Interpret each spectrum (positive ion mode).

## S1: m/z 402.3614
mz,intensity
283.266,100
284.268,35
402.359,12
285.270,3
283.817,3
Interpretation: Tentative composition C23H48NO4+. Estimated probability 0.63. RT 8.3 min.
Candidates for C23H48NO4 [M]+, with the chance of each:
0.47 2-hexadecanoyloxyethyl-bis(2-hydroxyethyl)-methylazanium, CCCCCCCCCCCCCCCC(=O)OCC[N+](C)(CCO)CCO
0.53 other
Annotated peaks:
402.359 = C23H48NO4+ (precursor)
283.266 = C18H35O2+

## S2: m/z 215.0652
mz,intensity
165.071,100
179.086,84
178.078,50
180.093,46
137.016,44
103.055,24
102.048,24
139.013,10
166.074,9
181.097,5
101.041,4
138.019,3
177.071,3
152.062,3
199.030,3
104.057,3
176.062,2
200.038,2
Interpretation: Likely formula C14H11Cl ([M+H]+, ion C14H12Cl+). Estimated probability 0.75. RT 5.9 min.
Annotated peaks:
179.086 = C14H11+ (HCl lost)
165.071 = C13H9+ (CH3Cl lost)
137.016 = C8H6Cl+ (C6H6 lost)
103.055 = C8H7+

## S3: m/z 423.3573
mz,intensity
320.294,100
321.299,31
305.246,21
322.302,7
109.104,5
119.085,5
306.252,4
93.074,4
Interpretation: Tentatively CCCCCC=CCC=CCCCCCCCC(=O)NCCC[N+](C)(C)CC(=O)[O-] or a related isomer (C25H46N2O3, [M+H]+). Estimated probability 0.53. RT 7.7 min.
Candidates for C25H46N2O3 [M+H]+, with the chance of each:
0.53 CCCCCC=CCC=CCCCCCCCC(=O)NCCC[N+](C)(C)CC(=O)[O-]
0.47 other
Annotated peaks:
320.294 = C21H38NO+
305.246 = C20H33O2+
119.085 = C9H11+

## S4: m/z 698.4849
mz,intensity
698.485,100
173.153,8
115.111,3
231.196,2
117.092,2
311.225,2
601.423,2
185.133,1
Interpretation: Tentative formulas, best first: C38H68NO10+ (100% of fragment height). RT 12.2 min.

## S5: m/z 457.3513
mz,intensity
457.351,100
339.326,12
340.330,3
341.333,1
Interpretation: Likely formula C24H50O6 ([M+Na]+, ion C24H50NaO6+). Another ion of the same compound would help confirm this. Estimated probability 0.88. RT 9.8 min.
Annotated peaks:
457.351 = C24H50NaO6+ (precursor)
339.326 = C22H43O2+

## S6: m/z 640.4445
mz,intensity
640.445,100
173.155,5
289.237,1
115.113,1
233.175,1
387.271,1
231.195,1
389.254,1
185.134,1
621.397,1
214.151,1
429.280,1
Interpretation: Tentative formulas, best first: C35H62NO9+ (85% of fragment height). RT 11.7 min.

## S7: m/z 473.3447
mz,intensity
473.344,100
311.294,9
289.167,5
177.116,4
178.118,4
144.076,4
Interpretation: Likely formula C24H50O7 ([M+Na]+, ion C24H50NaO7+). Class: Organooxygen compounds. Another ion of the same compound would help confirm this. Estimated probability 0.90. RT 9.0 min.
Annotated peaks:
473.344 = C24H50NaO7+ (precursor)
311.294 = C20H39O2+

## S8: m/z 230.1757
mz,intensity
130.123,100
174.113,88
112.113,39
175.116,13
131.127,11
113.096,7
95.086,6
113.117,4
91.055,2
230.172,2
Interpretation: Tentatively Icaridin, CCC(C)OC(=O)N1CCCCC1CCO (C12H23NO3, [M+H]+). Class: Piperidines. Estimated probability 0.67. RT 4.3 min.
Candidates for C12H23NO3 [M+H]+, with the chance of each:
0.67 Icaridin, CCC(C)OC(=O)N1CCCCC1CCO
0.33 other
Annotated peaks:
174.113 = C8H16NO3+ (C4H8 lost)
130.123 = C7H16NO+
113.096 = C7H13O+
112.113 = C7H14N+
95.086 = C7H11+

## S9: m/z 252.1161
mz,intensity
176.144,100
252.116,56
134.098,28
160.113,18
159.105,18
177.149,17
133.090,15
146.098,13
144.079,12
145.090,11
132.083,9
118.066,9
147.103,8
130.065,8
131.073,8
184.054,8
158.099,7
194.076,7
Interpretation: Tentative formulas, best first: C12H18N3OS+ (94% of fragment height). RT 14.3 min.

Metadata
Source given for the study: Homo sapiens
Mass spectrometer: maXis
Sample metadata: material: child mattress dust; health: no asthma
Project: Mattress Dust
Keywords: asthma
